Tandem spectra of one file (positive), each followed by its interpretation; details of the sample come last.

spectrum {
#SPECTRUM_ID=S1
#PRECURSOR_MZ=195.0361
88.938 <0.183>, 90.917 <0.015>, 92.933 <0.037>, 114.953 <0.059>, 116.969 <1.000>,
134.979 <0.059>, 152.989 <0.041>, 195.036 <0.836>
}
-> Likely inorganic or metal-containing ion. RT = 433 s

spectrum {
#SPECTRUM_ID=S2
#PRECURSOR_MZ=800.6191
184.073 <0.154> C5H15NO4P+, 294.317 <0.005>, 385.275 <0.089> C25H37O3+, 392.294 <0.033>, 635.542 <0.017>,
776.562 <0.116>, 798.091 <0.007>, 800.618 <1.000> C45H87NO8P+ (precursor)
}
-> Ion formula C45H87NO8P+; adduct and structure open. Class: Glycerophospholipids. This scan alone may not settle the call. RT = 426 s

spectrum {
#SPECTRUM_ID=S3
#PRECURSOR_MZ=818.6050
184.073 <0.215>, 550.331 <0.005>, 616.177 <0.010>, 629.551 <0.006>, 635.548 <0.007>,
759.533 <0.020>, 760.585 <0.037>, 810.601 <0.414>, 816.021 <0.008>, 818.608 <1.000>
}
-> Ion formula probably C48H85NO7P+. RT = 422 s

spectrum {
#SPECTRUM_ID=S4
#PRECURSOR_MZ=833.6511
184.073 <0.033>, 650.527 <0.011>, 650.585 <0.120>, 767.496 <0.015>, 774.579 <0.212> C44H82NNaO6P+,
826.560 <0.018>, 826.632 <0.280>, 831.008 <0.006>, 833.651 <1.000> C47H91N2NaO6P+ (precursor)
}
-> Ion formula probably C47H91N2NaO6P+. This scan alone may not settle the call. RT = 439 s

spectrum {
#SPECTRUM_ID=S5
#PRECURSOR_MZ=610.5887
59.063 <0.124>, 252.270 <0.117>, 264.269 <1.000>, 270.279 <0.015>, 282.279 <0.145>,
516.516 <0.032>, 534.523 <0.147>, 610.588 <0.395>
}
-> Likely inorganic or metal-containing ion. This scan alone may not settle the call. RT = 425 s

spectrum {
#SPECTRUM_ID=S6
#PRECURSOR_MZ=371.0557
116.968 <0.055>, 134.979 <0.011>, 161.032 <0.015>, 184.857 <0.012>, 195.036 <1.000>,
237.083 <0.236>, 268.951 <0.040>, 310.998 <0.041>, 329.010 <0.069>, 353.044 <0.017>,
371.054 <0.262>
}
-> Likely metal adduct ion. This scan alone may not settle the call. RT = 418 s

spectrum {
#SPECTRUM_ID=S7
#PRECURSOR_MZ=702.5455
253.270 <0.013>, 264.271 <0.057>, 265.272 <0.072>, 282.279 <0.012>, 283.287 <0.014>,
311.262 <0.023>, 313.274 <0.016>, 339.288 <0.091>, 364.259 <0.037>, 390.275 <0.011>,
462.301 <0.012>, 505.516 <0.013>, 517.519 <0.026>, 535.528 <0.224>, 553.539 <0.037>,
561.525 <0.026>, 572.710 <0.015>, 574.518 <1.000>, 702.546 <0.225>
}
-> Ion formula C39H77NO7P+; adduct and structure open. RT = 428 s

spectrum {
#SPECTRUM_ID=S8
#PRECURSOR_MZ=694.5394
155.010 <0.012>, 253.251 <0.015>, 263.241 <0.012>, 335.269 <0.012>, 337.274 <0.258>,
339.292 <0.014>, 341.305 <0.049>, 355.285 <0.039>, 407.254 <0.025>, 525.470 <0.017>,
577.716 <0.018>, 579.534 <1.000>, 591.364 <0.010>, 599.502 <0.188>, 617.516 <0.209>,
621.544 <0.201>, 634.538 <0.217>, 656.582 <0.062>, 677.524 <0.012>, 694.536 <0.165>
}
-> Likely inorganic or metal-containing ion. RT = 435 s

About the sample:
Source: Mus musculus
Method: QTOF positive mode
Time: 10.4 months of age
Treatment: control diet (maternal)
Material: plasma
Title: Metabolomics Workbench ST000779 - GNPS - Lipidomics pilot project for mice exposure to bisphenol A and high fat diets
Repository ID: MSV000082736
